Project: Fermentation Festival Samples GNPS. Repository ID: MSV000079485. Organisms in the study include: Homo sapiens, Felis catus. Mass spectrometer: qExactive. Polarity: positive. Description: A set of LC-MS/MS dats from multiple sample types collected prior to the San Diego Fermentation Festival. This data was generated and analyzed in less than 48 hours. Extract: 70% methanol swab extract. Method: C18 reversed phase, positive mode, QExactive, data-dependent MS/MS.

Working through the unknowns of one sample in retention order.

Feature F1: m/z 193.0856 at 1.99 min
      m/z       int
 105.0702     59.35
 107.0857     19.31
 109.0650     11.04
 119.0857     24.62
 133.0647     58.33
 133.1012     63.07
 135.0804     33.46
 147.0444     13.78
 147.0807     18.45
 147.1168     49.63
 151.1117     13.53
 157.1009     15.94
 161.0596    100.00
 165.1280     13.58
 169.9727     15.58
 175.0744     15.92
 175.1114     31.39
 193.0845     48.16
Fragments with one fitting formula: 135.0804 C9H11O+, 133.1012 C10H13+, 119.0857 C9H11+, 109.0650 C7H9O+, 107.0857 C8H11+, 105.0702 C8H9+. No formula scored well. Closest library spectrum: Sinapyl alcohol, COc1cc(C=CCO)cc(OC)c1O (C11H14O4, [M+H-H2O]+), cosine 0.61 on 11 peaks; too weak to name it.

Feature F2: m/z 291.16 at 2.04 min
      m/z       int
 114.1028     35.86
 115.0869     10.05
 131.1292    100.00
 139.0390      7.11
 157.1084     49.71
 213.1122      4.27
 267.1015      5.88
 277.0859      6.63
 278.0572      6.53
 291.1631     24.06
Fragments with one fitting formula: 157.1084 C6H13N4O+, 139.0390 C7H7O3+, 131.1292 C5H15N4+, 115.0869 C5H11N2O+. No formula scored well. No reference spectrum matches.

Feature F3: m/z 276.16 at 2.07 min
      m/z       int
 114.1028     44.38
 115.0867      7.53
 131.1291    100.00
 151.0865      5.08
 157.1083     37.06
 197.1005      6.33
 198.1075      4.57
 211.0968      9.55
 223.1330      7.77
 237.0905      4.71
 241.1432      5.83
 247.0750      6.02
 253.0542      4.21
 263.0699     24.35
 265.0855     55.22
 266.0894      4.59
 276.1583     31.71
Fragments with one fitting formula: 157.1083 C6H13N4O+, 131.1291 C5H15N4+, 115.0867 C5H11N2O+. No formula scored well. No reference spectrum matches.

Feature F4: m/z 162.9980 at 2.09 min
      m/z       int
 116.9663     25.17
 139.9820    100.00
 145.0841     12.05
Reads as inorganic or metal-containing ion.

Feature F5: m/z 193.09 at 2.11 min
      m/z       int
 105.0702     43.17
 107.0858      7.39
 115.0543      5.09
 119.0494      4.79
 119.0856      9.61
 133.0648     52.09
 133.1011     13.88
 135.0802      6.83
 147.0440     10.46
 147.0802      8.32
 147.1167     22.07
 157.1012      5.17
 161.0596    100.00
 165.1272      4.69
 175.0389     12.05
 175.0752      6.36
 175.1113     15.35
Fragments with one fitting formula: 147.1167 C11H15+, 133.1011 C10H13+. No formula scored well. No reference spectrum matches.

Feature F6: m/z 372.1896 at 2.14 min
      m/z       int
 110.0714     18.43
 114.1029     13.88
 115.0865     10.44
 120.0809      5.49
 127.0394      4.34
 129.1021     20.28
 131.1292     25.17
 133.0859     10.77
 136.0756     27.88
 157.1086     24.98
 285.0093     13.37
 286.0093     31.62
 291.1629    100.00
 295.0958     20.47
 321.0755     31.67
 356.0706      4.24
Fragments with one fitting formula: 136.0756 C8H10NO+, 133.0859 C6H13O3+, 131.1292 C5H15N4+, 129.1021 C6H13N2O+, 120.0809 C8H10N+, 115.0865 C5H11N2O+, 110.0714 C5H8N3+. Possible markers: 136.0756 (tyrosine immonium), 110.0714 (histidine immonium). No formula scored well. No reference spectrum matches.

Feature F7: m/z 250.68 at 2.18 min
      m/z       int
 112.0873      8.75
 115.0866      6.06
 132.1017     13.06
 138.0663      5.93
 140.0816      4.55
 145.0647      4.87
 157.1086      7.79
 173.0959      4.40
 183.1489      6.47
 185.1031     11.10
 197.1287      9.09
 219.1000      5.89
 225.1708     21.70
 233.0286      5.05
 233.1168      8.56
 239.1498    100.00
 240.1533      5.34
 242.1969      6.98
No formula scored well. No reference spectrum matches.

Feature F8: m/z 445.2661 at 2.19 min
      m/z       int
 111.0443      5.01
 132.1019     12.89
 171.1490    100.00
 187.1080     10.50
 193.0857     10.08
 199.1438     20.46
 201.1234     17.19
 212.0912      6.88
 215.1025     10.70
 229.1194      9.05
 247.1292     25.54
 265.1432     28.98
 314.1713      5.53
Fragments with one fitting formula: 171.1490 C9H19N2O+, 132.1019 C6H14NO2+, 111.0443 C6H7O2+. No formula scored well. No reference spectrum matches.
